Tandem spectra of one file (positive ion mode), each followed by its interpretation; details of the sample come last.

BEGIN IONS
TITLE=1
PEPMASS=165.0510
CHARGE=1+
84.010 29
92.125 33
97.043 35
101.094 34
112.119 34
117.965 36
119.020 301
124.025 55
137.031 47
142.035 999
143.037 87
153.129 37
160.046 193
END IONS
Reads as magnesium adduct ion (MgC6H9N2O2+). Estimated probability 0.94. Eluted at 22.2 min.

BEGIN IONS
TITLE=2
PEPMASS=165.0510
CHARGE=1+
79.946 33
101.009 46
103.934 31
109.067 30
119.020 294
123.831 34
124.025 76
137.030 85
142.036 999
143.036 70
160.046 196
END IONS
Reads as magnesium adduct ion (MgC6H9N2O2+). Estimated probability 0.94. Eluted at 19.6 min.

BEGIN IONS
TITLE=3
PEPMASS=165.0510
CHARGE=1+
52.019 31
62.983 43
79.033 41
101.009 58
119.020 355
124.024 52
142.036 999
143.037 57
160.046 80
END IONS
Reads as magnesium adduct ion (MgC6H9N2O2+). Estimated probability 0.94. Eluted at 25.8 min.

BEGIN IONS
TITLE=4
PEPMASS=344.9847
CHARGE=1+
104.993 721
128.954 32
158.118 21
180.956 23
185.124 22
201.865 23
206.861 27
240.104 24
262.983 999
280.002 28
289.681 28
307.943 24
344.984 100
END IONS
No confident match or formula. Eluted at 17.0 min.

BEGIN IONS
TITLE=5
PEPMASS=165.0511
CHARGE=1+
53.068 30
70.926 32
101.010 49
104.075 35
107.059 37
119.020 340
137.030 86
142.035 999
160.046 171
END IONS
Reads as magnesium adduct ion (MgC6H9N2O2+). Estimated probability 0.94. Eluted at 23.4 min.

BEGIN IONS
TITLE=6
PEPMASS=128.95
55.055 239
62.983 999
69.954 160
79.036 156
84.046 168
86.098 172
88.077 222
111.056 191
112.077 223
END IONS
Unassigned. Eluted at 15.1 min.

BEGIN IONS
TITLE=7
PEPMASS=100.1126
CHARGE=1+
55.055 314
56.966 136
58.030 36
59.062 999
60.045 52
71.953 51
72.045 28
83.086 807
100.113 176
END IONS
By mass alone: 83.086 C6H11+. Eluted at 15.0 min.

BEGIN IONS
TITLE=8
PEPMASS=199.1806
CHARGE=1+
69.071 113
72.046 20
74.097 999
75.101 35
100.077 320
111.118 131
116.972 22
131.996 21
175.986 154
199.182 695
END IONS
By mass alone: 111.118 C8H15+, 100.077 C5H10NO+. Eluted at 20.0 min.

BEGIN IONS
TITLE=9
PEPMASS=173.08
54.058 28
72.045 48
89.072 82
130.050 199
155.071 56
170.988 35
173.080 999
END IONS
By mass alone: 155.071 C8H11O3+, 130.050 C5H8NO3+. Eluted at 14.1 min.

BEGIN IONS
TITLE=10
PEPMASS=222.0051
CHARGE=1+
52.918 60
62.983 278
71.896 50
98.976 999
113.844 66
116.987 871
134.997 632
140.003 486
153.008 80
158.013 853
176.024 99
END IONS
Reads as calcium adduct ion (CaC6H9NO4Na+). Estimated probability 0.94. Eluted at 10.1 min.

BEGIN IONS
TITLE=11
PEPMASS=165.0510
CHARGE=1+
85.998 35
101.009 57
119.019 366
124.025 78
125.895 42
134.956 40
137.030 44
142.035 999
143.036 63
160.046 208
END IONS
Reads as magnesium adduct ion (MgC6H9N2O2+). Estimated probability 0.94. Eluted at 28.6 min.

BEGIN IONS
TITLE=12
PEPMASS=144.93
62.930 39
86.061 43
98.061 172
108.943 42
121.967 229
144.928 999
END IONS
Unknown. Eluted at 15.2 min.

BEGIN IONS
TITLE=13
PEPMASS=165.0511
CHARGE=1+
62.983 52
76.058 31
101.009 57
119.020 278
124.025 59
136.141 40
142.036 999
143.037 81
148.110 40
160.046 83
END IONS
Reads as magnesium adduct ion (MgC6H9N2O2+). Estimated probability 0.94. Eluted at 27.8 min.

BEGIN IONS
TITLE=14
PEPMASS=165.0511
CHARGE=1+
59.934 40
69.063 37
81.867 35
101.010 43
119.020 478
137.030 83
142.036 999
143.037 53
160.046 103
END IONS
Reads as magnesium adduct ion (MgC6H9N2O2+). Estimated probability 0.94. Eluted at 21.5 min.

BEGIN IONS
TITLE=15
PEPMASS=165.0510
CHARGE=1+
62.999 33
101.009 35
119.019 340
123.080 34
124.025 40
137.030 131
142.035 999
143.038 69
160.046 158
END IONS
Reads as magnesium adduct ion (MgC6H9N2O2+). Estimated probability 0.94. Eluted at 18.9 min.

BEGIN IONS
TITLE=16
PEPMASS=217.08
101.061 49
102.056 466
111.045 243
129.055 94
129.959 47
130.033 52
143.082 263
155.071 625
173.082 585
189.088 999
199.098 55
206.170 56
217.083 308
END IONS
By mass alone: 102.056 C4H8NO2+. Eluted at 14.3 min.

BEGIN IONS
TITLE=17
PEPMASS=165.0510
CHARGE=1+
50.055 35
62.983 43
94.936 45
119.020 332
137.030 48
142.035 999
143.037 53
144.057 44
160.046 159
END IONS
Reads as magnesium adduct ion (MgC6H9N2O2+). Estimated probability 0.94. Eluted at 26.4 min.

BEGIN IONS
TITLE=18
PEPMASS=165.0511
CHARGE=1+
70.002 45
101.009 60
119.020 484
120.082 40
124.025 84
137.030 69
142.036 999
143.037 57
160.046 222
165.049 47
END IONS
Reads as magnesium adduct ion (MgC6H9N2O2+). Estimated probability 0.94. Eluted at 25.0 min.

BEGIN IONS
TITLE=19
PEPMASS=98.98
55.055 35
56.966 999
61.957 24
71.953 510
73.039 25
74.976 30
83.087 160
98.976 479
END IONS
Reads as inorganic or metal-containing ion. Estimated probability 0.80. Eluted at 16.3 min.

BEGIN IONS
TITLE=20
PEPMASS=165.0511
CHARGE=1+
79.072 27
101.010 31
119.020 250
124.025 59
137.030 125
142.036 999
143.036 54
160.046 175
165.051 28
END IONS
Reads as magnesium adduct ion (MgC6H9N2O2+). Estimated probability 0.94. Eluted at 20.6 min.

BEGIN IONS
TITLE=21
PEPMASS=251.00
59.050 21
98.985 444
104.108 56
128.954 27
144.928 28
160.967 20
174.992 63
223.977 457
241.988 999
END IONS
Reads as inorganic or metal-containing ion. Estimated probability 0.80. Eluted at 18.9 min.

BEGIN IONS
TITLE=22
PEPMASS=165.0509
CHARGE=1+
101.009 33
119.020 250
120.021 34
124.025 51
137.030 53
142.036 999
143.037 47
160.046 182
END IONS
Reads as magnesium adduct ion (MgC6H9N2O2+). Estimated probability 0.94. Eluted at 15.1 min.

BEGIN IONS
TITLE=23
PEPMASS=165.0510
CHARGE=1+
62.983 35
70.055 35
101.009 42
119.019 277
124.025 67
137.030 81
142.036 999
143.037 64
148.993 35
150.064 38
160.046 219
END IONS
Reads as magnesium adduct ion (MgC6H9N2O2+). Estimated probability 0.94. Eluted at 22.7 min.

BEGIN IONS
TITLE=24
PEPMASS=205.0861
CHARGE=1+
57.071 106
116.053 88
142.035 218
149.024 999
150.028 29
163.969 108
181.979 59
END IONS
No annotation. Eluted at 9.3 min.

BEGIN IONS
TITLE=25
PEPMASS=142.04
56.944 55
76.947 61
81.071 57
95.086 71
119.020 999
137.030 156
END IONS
Unassigned. Eluted at 36.6 min.

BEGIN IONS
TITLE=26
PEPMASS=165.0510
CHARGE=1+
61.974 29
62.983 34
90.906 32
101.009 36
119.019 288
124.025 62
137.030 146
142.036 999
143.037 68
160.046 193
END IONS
Reads as magnesium adduct ion (MgC6H9N2O2+). Estimated probability 0.94. Eluted at 24.3 min.

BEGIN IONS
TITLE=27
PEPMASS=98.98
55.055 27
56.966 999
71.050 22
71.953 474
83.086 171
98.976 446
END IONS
Reads as inorganic or metal-containing ion. Estimated probability 0.80. Eluted at 22.3 min.

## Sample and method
Sample origin: Mesorhizobium_sp
MS platform: Q Exactive
Study design: Heterotrophic bacterial isolates from Avena (oat) rhizosphere were grown in plant exudate medium to study which exudate compounds they take up. Spent medium of each isolate is compared with a control spent medium without bacteria.
Preparation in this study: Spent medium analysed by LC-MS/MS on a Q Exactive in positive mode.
Strain: URHA0056
Treatment: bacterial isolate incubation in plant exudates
Method: Q Exactive, positive mode, LC-MS/MS
Material: spent medium
Title: Avena isolates exudates uptake
